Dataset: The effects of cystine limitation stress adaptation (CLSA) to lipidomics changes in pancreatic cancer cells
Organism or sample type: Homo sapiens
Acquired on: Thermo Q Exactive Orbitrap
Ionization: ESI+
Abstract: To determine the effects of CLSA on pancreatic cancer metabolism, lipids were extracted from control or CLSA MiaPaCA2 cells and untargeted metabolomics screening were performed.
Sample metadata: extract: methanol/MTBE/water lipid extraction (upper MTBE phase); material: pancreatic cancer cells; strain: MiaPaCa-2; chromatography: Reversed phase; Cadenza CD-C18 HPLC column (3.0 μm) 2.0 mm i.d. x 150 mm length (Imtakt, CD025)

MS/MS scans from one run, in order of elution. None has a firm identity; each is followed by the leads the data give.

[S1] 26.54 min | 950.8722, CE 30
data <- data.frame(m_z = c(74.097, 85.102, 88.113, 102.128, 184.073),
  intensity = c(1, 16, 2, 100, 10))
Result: Small ions: 102.128 C6H16N+, 85.102 C6H13+. No confident formula. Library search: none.

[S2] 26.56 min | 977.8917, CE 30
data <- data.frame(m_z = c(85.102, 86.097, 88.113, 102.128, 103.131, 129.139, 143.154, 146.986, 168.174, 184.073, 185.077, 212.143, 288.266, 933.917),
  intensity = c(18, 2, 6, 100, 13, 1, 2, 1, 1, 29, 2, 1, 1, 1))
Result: Small ions: 102.128 C6H16N+, 88.113 C5H14N+, 85.102 C6H13+. No confident formula. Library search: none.

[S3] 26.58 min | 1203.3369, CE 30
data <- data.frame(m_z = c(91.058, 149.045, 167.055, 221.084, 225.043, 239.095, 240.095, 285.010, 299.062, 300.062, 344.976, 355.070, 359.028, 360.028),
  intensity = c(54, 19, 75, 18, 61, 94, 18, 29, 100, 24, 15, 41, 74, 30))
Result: Likely siloxane background ion. Estimated probability 0.95.

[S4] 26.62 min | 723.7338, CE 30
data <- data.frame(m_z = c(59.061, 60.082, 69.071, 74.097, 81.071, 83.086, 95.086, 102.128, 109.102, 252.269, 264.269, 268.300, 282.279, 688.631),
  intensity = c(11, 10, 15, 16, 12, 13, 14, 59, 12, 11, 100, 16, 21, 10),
  ion = c("C2H7N2+", "C3H10N+", "C5H9+", "C4H12N+", "C6H9+", "C6H11+", "C7H11+", "C6H16N+", "C8H13+", "C17H34N+", "C18H34N+", "C18H38N+", "C18H36NO+", NA))
Result: C46H95N2O3+; most likely C46H91NO3 as [M+NH4]+. No structure assigned. Estimated probability 0.77. The spectrum may be mixed.

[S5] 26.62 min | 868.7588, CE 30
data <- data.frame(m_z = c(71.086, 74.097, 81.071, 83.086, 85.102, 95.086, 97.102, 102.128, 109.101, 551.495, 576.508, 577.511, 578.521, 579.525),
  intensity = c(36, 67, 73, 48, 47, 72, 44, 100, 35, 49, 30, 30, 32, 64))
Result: Small ions: 109.101 C8H13+, 102.128 C6H16N+, 97.102 C7H13+, 95.086 C7H11+, 85.102 C6H13+, 83.086 C6H11+, 81.071 C6H9+, 74.097 C4H12N+, 71.086 C5H11+. No confident formula. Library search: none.

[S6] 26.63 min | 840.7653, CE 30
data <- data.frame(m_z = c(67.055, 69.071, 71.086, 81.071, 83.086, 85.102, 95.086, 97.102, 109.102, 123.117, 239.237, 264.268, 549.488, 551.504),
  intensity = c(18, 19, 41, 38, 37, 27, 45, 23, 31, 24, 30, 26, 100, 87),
  ion = c("C5H7+", "C5H9+", "C5H11+", "C6H9+", "C6H11+", "C6H13+", "C7H11+", "C7H13+", "C8H13+", "C9H15+", "C16H31O+", "C18H34N+", NA, "C35H67O4+"))
Result: Composition C51H102NO7+; not identified further. Likely class: Glycerolipids. Estimated probability 0.92.

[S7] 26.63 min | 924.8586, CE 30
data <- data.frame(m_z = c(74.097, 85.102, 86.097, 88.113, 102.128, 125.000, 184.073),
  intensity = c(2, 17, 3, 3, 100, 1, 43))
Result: Small ions: 102.128 C6H16N+, 85.102 C6H13+. No confident formula. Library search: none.

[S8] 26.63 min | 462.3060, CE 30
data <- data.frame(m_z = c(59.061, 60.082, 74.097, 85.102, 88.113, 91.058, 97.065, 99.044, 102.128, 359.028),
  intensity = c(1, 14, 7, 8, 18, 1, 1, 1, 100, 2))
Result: Small ions: 102.128 C6H16N+, 88.113 C5H14N+, 85.102 C6H13+, 74.097 C4H12N+, 60.082 C3H10N+. Formula candidates: C23H44NO8+ (88% of fragment height). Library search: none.
